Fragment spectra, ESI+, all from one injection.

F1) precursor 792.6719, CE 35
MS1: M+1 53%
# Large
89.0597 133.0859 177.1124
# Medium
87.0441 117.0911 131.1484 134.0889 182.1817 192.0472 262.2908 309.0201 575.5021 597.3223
Low-mass fragments fit 117.0911 C6H13O2+, 89.0597 C4H9O2+, 87.0441 C4H7O2+. Eluted at 8.9 min.

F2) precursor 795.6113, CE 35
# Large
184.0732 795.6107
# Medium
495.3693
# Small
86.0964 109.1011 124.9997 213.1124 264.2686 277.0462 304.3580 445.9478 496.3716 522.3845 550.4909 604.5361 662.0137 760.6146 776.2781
Low-mass fragments fit 109.1011 C8H13+, 86.0964 C5H12N+. The spectrum may be mixed. Eluted at 8.9 min.

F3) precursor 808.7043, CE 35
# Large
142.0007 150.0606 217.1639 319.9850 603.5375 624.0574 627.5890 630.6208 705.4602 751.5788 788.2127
Ion formula C49H94NO7+; adduct and structure open. A better scan would help confirm this. Much of the strong signal is not assigned to this ion. The spectrum may be mixed. Eluted at 8.9 min.

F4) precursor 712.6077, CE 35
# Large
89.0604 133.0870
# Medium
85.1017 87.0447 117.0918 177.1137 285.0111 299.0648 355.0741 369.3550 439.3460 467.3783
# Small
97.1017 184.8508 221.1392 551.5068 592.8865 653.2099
Best ion formula, uncertain: C42H82NO7+. A better scan would help confirm this. Eluted at 9.0 min.

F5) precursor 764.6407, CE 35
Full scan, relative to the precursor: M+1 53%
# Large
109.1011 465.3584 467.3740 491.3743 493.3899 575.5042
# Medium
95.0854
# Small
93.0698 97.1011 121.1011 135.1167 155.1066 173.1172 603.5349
Likely formula C46H82O7 ([M+NH4]+, ion C46H86NO7+). Likely class: Glycerolipids. Eluted at 9.0 min.
Assigned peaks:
93.0698 = C7H9+
95.0854 = C7H11+
97.1011 = C7H13+
109.1011 = C8H13+
121.1011 = C9H13+
135.1167 = C10H15+
155.1066 = C9H15O2+
173.1172 = C9H17O3+
465.3584 = C28H49O5+
467.3740 = C28H51O5+
491.3743 = C30H51O5+
493.3899 = C30H53O5+
575.5042 = C37H67O4+
603.5349 = C39H71O4+

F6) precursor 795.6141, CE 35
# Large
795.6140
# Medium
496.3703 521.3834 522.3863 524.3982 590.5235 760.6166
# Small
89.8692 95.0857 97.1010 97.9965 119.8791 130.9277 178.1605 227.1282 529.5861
Best ion formula, uncertain: C48H84NaO7+. A better scan would help confirm this. Eluted at 8.9 min.

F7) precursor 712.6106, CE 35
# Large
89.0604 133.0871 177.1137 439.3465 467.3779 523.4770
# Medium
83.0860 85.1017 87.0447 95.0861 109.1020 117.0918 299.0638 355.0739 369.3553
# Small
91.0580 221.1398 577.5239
Ion formula C42H82NO7+; adduct and structure open. A better scan would help confirm this. The spectrum may be mixed. Eluted at 8.9 min.

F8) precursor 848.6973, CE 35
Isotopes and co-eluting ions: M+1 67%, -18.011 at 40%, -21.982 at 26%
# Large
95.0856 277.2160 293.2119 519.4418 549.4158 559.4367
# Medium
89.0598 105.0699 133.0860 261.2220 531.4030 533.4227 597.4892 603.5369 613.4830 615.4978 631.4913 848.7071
Low-mass fragments fit 105.0699 C8H9+, 95.0856 C7H11+, 89.0598 C4H9O2+. Eluted at 8.9 min.

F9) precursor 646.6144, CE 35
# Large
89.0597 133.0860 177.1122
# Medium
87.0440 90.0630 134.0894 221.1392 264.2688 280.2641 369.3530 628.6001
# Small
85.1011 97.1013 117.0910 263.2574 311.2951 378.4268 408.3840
Low-mass fragments fit 117.0910 C6H13O2+, 97.1013 C7H13+, 89.0597 C4H9O2+, 87.0440 C4H7O2+, 85.1011 C6H13+. The spectrum may be mixed. Eluted at 8.9 min.

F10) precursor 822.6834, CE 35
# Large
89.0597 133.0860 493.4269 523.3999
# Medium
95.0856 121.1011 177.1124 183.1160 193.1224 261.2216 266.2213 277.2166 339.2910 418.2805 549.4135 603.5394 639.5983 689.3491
Low-mass fragments fit 121.1011 C9H13+, 95.0856 C7H11+, 89.0597 C4H9O2+. The spectrum may be mixed. Eluted at 8.9 min.

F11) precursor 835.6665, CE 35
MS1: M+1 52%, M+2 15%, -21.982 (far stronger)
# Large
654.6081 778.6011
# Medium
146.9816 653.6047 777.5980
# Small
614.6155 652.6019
Ion formula C47H93N2NaO6P+; adduct and structure open. Likely class: Sphingolipids. Eluted at 9.0 min.
Assigned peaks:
146.9816 = C2H5NaO4P+

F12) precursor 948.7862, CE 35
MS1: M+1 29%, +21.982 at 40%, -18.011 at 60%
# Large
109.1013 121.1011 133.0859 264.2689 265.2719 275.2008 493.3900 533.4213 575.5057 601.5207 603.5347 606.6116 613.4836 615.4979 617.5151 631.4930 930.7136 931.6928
Low-mass fragments fit 121.1011 C9H13+, 109.1013 C8H13+. Eluted at 9.0 min.

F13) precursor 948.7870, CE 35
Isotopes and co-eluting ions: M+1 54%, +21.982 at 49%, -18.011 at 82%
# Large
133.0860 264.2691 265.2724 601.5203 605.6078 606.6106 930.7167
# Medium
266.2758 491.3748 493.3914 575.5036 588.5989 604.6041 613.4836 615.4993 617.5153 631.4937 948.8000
Best ion formula, uncertain: C57H106NO9+. A better scan would help confirm this. Eluted at 8.9 min.
Assigned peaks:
264.2691 = C18H34N+
491.3748 = C30H51O5+
493.3914 = C33H51NO2+•
575.5036 = C37H67O4+
601.5203 = C39H69O4+
604.6041 = C40H78NO2+
606.6106 = C44H78+•
615.4993 = C39H67O5+
617.5153 = C39H69O5+
631.4937 = C39H67O6+

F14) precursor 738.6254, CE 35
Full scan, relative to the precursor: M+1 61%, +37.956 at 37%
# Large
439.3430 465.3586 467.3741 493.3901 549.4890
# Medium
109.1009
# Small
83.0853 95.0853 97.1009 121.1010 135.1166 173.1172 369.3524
Tentatively CCCCCC=CCC=CCCCCCCCC(=O)OCC(CO)COC(=O)CCCC(=O)OC(CCCCCCCC)CCCCCCCC or a related isomer (C44H80O7, [M+NH4]+). Eluted at 8.9 min.
Assigned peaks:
83.0853 = C6H11+
95.0853 = C7H11+
97.1009 = C7H13+
109.1009 = C8H13+
121.1010 = C9H13+
135.1166 = C10H15+
173.1172 = C9H17O3+
369.3524 = C27H45+
439.3430 = C26H47O5+
465.3586 = C28H49O5+
467.3741 = C28H51O5+
493.3901 = C30H53O5+
549.4890 = C35H65O4+

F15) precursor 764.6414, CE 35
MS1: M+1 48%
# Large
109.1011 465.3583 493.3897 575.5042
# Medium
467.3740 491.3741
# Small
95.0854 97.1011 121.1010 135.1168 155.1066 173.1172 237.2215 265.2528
Likely formula C46H82O7 ([M+NH4]+, ion C46H86NO7+). Likely class: Glycerolipids. Eluted at 8.9 min.
Assigned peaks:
95.0854 = C7H11+
97.1011 = C7H13+
109.1011 = C8H13+
121.1010 = C9H13+
135.1168 = C10H15+
155.1066 = C9H15O2+
173.1172 = C9H17O3+
237.2215 = C16H29O+
265.2528 = C18H33O+
465.3583 = C28H49O5+
467.3740 = C28H51O5+
491.3741 = C30H51O5+
493.3897 = C30H53O5+
575.5042 = C37H67O4+

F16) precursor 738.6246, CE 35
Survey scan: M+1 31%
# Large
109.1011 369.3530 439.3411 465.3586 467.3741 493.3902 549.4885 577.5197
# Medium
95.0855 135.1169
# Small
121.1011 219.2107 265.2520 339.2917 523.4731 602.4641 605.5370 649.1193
Best ion formula, uncertain: C44H84NO7+. Eluted at 9.0 min.
Assigned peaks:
95.0855 = C7H11+
109.1011 = C8H13+
121.1011 = C9H13+
135.1169 = C10H15+
219.2107 = C16H27+
265.2520 = C18H33O+
369.3530 = C27H45+
439.3411 = C26H47O5+
465.3586 = C28H49O5+
467.3741 = C28H51O5+
493.3902 = C30H53O5+
523.4731 = C33H63O4+
549.4885 = C35H65O4+
577.5197 = C37H69O4+
605.5370 = C35H73O7+

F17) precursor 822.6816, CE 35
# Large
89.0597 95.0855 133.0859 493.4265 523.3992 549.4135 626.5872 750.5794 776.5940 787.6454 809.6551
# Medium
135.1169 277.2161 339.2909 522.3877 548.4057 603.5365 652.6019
Mass differences fit H2O + NH3 to 787.6454. Low-mass fragments fit 135.1169 C10H15+, 95.0855 C7H11+, 89.0597 C4H9O2+. The spectrum may be mixed. Eluted at 9.0 min.

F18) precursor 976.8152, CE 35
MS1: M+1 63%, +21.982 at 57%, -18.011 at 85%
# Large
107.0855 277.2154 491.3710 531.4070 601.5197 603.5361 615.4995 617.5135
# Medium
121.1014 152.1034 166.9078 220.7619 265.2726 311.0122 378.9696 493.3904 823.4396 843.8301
Low-mass fragments fit 121.1014 C9H13+, 107.0855 C8H11+. Eluted at 8.9 min.

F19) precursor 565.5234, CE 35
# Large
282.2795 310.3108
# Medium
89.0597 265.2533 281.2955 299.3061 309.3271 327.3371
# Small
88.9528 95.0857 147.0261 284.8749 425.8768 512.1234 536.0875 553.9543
Low-mass fragments fit 95.0857 C7H11+, 89.0597 C4H9O2+. Eluted at 9.0 min.

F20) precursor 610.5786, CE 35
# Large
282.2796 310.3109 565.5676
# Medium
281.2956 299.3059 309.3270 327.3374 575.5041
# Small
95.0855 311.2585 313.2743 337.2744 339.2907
Ion formula C38H76NO4+; adduct and structure open. Much of the strong signal is not assigned to this ion. Eluted at 8.9 min.

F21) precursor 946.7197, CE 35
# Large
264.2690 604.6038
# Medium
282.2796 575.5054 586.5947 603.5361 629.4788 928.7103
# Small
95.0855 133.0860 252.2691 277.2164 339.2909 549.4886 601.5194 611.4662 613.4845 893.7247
Likely formula C52H99NO13 ([M+H]+, ion C52H100NO13+). Likely class: Sphingolipids. The spectrum may be mixed. Eluted at 8.9 min.
Assigned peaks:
95.0855 = C7H11+
252.2691 = C17H34N+
264.2690 = C18H34N+
277.2164 = C18H29O2+
282.2796 = C18H36NO+
339.2909 = C21H39O3+
549.4886 = C35H65O4+
575.5054 = C37H67O4+
586.5947 = C40H76NO+
603.5361 = C39H71O4+
604.6038 = C40H78NO2+
928.7103 = C52H98NO12+

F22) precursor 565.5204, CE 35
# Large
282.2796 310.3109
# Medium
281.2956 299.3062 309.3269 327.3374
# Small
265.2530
Ion formula C36H69O4+; adduct and structure open. A better scan would help confirm this. Much of the strong signal is not assigned to this ion. The spectrum may be mixed. Eluted at 8.9 min.

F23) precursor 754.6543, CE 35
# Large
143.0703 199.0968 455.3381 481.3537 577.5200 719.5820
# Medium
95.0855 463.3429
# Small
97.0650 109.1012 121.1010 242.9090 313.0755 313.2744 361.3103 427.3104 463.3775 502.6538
Best ion formula, uncertain: C45H88NO7+. The spectrum may be mixed. Eluted at 8.9 min.
Assigned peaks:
95.0855 = C7H11+
97.0650 = C6H9O+
109.1012 = C8H13+
121.1010 = C9H13+
143.0703 = C7H11O3+
199.0968 = C10H15O4+
313.2744 = C19H37O3+
361.3103 = C24H41O2+
455.3381 = C26H47O6+
577.5200 = C37H69O4+

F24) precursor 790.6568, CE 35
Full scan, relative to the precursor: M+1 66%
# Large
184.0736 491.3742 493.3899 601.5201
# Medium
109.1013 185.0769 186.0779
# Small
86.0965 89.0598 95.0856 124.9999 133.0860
Low-mass fragments fit 109.1013 C8H13+, 95.0856 C7H11+, 89.0598 C4H9O2+, 86.0965 C5H12N+. Eluted at 9.0 min.

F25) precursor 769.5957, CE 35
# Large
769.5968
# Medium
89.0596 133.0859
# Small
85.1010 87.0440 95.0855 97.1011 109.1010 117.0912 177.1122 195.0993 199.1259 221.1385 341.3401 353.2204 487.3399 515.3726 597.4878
Best ion formula, uncertain: C46H82NaO7+. The spectrum may be mixed. Eluted at 8.9 min.
Assigned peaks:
85.1010 = C6H13+
87.0440 = C4H7O2+
95.0855 = C7H11+
97.1011 = C7H13+
109.1010 = C8H13+
117.0912 = C6H13O2+
195.0993 = C9H16NaO3+
487.3399 = C28H48NaO5+
769.5968 = C46H82NaO7+ (precursor)

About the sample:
Organism or sample type: Homo sapiens
Acquired on: Obitrap ID-X Tribrid
Material: tibial bone
Clinical group: deceased body donor
Time: 2-10 days (fresh, pre-placement)
Decomposition stage: Fresh
Method: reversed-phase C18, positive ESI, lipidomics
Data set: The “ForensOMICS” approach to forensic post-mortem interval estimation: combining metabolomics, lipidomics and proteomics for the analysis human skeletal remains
